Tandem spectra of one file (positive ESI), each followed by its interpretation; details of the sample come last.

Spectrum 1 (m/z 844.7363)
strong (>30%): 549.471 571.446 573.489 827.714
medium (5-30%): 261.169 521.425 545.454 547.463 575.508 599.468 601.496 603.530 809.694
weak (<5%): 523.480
Best ion formula, uncertain: C53H98NO6+. Retention time: 1618 s.

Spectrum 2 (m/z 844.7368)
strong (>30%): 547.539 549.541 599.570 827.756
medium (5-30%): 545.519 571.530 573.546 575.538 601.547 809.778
Best ion formula, uncertain: C53H98NO6+. Much of the strong signal is not assigned to this ion. Retention time: 1610 s.

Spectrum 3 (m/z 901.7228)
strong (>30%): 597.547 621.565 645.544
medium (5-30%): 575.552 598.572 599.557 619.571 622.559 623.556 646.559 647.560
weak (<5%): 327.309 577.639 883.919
C57H98NaO6+; most likely C57H98O6 as [M+Na]+. No structure assigned. Likely class: Glycerolipids. This scan alone may not settle the call. (p = 0.91). Retention time: 1630 s.
Fragment ions: 597.547 = C37H73O5+ | 599.557 = C44H71+ | 623.556 = C37H76NaO5+

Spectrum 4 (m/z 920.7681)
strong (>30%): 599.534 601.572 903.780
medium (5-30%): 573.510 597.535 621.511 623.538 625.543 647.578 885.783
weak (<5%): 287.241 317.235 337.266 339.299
Ion formula C59H102NO6+; adduct and structure open. Much of the strong signal is not assigned to this ion. Retention time: 1606 s.

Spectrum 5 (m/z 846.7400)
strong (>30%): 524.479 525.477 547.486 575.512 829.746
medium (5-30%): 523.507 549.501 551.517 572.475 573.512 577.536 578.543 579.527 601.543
Best ion formula, uncertain: C53H98NO6+. What was isolated is the M+2 isotope of that ion. Retention time: 1623 s.

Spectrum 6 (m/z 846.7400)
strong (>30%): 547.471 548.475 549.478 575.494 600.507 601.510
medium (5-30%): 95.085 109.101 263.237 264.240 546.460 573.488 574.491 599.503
Best ion formula, uncertain: C53H98NO6+. What was isolated is the M+2 isotope of that ion. Retention time: 1604 s.

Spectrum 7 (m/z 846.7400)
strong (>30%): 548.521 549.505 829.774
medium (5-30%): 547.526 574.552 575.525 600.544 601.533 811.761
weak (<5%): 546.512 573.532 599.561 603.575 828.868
Best ion formula, uncertain: C53H98NO6+. What was isolated is the M+2 isotope of that ion. Retention time: 1604 s.

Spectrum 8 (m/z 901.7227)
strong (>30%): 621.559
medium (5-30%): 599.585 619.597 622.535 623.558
Best ion formula, uncertain: C57H98NaO6+. Retention time: 1611 s.
Fragment ions: 619.597 = C39H80NaO3+

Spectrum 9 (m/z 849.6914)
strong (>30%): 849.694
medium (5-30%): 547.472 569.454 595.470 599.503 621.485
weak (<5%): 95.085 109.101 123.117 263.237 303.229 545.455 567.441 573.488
Best ion formula, uncertain: C53H94NaO6+. Retention time: 1605 s.
Fragment ions: 95.085 = C7H11+ | 109.101 = C8H13+ | 123.117 = C9H15+ | 263.237 = C18H31O+ | 303.229 = C18H32NaO2+ | 547.472 = C35H63O4+ | 567.441 = C37H59O4+ | 573.488 = C37H65O4+ | 599.503 = C39H67O4+ | 621.485 = C39H66NaO4+ | 849.694 = C53H94NaO6+ precursor

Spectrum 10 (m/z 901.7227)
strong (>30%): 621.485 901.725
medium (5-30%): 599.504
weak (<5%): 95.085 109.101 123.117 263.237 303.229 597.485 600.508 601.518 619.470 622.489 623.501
Best ion formula, uncertain: C57H98NaO6+. Retention time: 1610 s.
Fragment ions: 95.085 = C7H11+ | 263.237 = C18H31O+ | 303.229 = C18H32NaO2+ | 599.504 = C39H67O4+ | 901.725 = C57H98NaO6+ precursor

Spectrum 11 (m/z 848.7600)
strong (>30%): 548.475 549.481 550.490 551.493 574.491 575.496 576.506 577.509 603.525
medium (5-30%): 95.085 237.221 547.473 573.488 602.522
Ion formula C53H100NO6+; adduct and structure open. What was isolated is the M+2 isotope of that ion. Retention time: 1631 s.

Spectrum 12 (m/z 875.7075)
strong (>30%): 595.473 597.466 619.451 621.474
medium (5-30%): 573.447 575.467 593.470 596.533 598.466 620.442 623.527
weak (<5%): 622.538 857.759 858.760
Best ion formula, uncertain: C55H96NaO6+. This scan alone may not settle the call. Retention time: 1615 s.

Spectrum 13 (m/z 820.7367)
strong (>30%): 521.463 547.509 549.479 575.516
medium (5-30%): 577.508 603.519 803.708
Best ion formula, uncertain: C51H98NO6+. Retention time: 1627 s.

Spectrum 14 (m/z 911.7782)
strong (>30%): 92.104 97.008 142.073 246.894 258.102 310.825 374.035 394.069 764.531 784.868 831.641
Best ion formula, uncertain: C57H103N2O6+. This ion alone may not settle the call. Retention time: 1608 s.

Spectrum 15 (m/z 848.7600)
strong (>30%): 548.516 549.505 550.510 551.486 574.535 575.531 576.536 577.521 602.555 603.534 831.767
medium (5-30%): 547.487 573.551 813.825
Best ion formula, uncertain: C53H100NO6+. What was isolated is the M+2 isotope of that ion. Retention time: 1631 s.

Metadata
MS platform: LTQ Velos ETD
Run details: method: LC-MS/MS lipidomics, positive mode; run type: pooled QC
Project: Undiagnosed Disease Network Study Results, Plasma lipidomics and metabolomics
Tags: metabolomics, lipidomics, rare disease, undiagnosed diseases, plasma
